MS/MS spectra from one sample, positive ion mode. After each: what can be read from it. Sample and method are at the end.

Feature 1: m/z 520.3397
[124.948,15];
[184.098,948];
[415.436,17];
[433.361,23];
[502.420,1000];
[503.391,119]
Composition C26H51NO7P+; not identified further. A better scan would help confirm this. Much of the strong signal is not assigned to this ion. tR 415 s.

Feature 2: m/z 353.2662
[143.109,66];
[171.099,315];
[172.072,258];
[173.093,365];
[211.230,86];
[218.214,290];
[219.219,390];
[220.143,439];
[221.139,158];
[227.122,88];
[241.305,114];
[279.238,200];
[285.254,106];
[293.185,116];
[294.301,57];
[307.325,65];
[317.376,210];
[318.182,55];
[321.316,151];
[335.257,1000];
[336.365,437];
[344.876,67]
Mass differences fit H2O to 335.257. No confident formula. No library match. tR 600 s.

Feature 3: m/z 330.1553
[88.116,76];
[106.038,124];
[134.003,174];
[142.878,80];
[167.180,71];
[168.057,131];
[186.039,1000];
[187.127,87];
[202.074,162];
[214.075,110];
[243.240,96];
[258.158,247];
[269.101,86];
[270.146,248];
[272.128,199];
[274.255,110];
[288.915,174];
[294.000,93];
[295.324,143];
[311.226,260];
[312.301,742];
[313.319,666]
No confident formula. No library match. tR 265 s.

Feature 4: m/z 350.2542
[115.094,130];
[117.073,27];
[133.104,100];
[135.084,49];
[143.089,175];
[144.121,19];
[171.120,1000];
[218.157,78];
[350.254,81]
Ranked ion formulas (unconfirmed): C18H40NOS2+, score 0.19. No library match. tR 324 s.

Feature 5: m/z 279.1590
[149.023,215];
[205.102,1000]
Likely formula C16H22O4 ([M+H]+, ion C16H23O4+). tR 107 s.

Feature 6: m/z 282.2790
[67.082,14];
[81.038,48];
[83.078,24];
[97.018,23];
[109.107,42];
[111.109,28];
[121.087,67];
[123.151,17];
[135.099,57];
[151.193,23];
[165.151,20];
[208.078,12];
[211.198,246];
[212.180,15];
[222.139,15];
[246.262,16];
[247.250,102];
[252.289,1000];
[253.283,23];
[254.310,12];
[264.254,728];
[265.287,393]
Best ion formula, uncertain: C18H36NO+. Much of the strong signal is not assigned to this ion. tR 495 s.

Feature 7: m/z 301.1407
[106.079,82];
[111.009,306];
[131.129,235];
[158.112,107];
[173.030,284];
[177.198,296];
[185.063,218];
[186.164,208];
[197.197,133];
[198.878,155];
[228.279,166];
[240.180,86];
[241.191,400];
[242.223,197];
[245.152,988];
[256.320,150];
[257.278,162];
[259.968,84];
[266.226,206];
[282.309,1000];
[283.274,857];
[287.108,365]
Composition C16H22NaO4+; not identified further. A better scan would help confirm this. tR 660 s.

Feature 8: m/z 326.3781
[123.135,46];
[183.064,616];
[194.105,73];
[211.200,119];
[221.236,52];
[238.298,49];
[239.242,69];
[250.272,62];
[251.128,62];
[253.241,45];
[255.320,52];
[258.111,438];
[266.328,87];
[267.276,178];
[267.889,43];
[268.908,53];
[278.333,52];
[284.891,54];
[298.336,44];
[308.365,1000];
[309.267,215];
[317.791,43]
Best ion formula, uncertain: C22H48N+. Much of the strong signal is not assigned to this ion. tR 466 s.

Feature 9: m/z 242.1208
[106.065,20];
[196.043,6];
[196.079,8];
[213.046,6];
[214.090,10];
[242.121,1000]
Likely formula C12H19NO2S ([M+H]+, ion C12H20NO2S+). tR 363 s.
Peak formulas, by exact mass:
  m/z 242.121 C12H20NO2S+ precursor
  m/z 214.090 C10H16NO2S+
  m/z 196.079 C10H14NOS+
  m/z 106.065 C7H8N+

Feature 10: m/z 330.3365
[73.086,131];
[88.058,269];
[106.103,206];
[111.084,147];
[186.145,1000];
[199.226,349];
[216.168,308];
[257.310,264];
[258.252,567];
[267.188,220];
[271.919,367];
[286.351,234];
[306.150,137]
Best ion formula, uncertain: C20H44NO2+. tR 637 s.

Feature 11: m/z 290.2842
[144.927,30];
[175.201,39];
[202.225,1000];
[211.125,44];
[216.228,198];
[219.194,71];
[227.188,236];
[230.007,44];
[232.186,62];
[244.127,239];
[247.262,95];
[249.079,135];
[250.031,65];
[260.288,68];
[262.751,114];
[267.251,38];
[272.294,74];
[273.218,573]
Best ion formula, uncertain: C20H36N+. Much of the strong signal is not assigned to this ion. tR 23 s.

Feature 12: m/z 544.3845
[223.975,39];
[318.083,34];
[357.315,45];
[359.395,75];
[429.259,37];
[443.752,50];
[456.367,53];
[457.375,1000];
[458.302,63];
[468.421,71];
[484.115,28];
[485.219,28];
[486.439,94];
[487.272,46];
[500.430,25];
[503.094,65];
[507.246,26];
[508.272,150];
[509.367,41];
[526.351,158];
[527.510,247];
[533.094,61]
Ranked ion formulas (unconfirmed): C29H54NO8+, score 0.09. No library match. tR 300 s.

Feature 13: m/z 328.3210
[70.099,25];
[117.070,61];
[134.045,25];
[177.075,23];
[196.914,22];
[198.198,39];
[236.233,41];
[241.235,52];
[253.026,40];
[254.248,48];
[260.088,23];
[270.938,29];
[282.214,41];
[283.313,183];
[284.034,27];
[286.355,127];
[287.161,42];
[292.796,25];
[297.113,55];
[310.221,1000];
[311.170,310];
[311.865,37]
Best ion formula, uncertain: C20H42NO2+. Much of the strong signal is not assigned to this ion. tR 506 s.

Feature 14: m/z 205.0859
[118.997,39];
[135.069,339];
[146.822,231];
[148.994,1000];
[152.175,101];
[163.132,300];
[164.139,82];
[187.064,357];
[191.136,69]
Composition C12H13O3+; not identified further. A better scan would help confirm this. Much of the strong signal is not assigned to this ion. tR 32 s.

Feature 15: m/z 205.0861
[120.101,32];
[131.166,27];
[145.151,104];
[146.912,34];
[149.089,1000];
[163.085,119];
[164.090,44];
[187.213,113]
Reads as inorganic or metal-containing ion. A better scan would help confirm this. tR 258 s.

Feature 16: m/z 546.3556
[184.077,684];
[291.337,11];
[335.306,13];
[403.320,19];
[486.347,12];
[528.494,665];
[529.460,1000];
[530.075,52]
Best ion formula, uncertain: C28H53NO7P+. Much of the strong signal is not assigned to this ion. tR 454 s.

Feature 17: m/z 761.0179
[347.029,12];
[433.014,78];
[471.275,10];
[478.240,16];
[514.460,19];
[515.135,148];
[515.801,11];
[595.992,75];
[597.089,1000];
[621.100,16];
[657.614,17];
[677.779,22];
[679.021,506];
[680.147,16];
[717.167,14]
Reads as salt cluster ion (C18H27O18Na10+). A better scan would help confirm this. tR 160 s.

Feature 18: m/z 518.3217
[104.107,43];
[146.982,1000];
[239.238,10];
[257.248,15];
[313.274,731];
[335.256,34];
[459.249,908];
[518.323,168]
A weak lead: LPC 16:0, C24H50NO7P, [M+Na]+. tR 451 s.
Peak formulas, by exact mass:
  m/z 518.323 C24H50NNaO7P+ precursor
  m/z 459.249 C21H41NaO7P+
  m/z 313.274 C19H37O3+
  m/z 146.982 C2H5NaO4P+
  m/z 104.107 C5H14NO+

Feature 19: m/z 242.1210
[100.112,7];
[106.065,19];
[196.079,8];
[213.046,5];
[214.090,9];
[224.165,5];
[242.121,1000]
Best ion formula, uncertain: C12H20NO2S+. A better scan would help confirm this. tR 275 s.
Peak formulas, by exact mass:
  m/z 242.121 C12H20NO2S+ precursor
  m/z 214.090 C10H16NO2S+
  m/z 196.079 C10H14NOS+
  m/z 106.065 C7H8N+
  m/z 100.112 C6H14N+

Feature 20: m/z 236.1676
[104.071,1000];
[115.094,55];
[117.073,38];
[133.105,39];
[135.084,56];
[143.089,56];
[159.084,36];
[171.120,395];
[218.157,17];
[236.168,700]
Ranked ion formulas (unconfirmed): C11H26NO2S+, score 0.89. The first would be C11H25NO2S as [M+H]+. If C11H26NO2S+: peaks explained: 171.120 C10H19S+, 143.089 C8H15S+, 135.084 C6H15OS+, 104.071 C4H10NO2+. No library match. tR 70 s.

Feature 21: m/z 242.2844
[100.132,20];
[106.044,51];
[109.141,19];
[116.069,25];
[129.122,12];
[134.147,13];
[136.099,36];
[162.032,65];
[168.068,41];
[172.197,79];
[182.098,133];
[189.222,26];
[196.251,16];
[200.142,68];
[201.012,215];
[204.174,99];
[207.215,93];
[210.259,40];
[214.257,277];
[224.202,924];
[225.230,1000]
Best ion formula, uncertain: C16H36N+. Much of the strong signal is not assigned to this ion. tR 430 s.

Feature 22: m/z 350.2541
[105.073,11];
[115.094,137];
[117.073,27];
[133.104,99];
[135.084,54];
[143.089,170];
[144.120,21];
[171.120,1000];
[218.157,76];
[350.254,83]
Ranked ion formulas (unconfirmed): C18H40NOS2+, score 0.19. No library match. tR 457 s.

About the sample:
Sample origin: Homo sapiens
Instrument: LTQ Orbitrap Velos
Study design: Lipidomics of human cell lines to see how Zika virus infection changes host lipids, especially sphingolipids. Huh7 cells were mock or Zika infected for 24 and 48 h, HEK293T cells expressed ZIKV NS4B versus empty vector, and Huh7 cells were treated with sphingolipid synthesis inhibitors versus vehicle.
Material: cultured cells (lipid extract)
Time: 72 h
Method: positive ion mode lipidomics, LC-MS/MS
Treatment: vehicle (DMSO)
Strain: Huh7 cell line
Dataset: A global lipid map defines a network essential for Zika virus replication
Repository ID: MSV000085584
